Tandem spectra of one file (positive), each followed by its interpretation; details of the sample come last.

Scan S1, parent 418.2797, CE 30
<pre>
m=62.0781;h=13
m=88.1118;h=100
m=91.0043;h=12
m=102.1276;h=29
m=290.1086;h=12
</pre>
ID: Tentative composition C21H40NO7+. This ion alone may not settle the call. RT = 20.5 min.
Annotated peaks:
  102.1276 C6H16N+
  88.1118 C5H14N+

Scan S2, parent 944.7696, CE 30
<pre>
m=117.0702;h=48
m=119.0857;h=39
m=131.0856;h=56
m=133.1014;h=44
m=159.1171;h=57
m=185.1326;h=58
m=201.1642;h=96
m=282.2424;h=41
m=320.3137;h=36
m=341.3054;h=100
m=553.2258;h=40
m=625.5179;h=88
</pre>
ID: Ion formula C61H102NO6+; adduct and structure open. Likely class: Glycerolipids. RT = 20.5 min.
Annotated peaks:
  625.5179 C41H69O4+
  282.2424 C17H32NO2+
  201.1642 C15H21+
  185.1326 C14H17+
  159.1171 C12H15+
  133.1014 C10H13+
  131.0856 C10H11+
  119.0857 C9H11+
  117.0702 C9H9+

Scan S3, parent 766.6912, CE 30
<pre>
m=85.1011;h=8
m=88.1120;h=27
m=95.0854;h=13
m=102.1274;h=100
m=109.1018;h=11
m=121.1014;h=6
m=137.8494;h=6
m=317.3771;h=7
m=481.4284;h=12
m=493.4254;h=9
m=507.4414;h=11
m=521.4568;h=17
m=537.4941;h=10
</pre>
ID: Ion formula C47H92NO6+; adduct and structure open. Likely class: Glycerolipids. This scan alone may not settle the call. The spectrum may be mixed. RT = 20.5 min.
Annotated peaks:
  521.4568 C33H61O4+
  493.4254 C31H57O4+
  121.1014 C9H13+
  109.1018 C8H13+
  95.0854 C7H11+
  85.1011 C6H13+

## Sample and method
Organism or sample type: Caenorhabditis elegans
MS platform: Thermo Orbitrap ID-X Tribrid
Method: positive mode lipidomics, C18
Time: day 1 adult
Material: whole worms (day 1 adults)
Genotype: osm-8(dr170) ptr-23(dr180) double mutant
Medium: NGM plates with OP50, 51 mM NaCl
This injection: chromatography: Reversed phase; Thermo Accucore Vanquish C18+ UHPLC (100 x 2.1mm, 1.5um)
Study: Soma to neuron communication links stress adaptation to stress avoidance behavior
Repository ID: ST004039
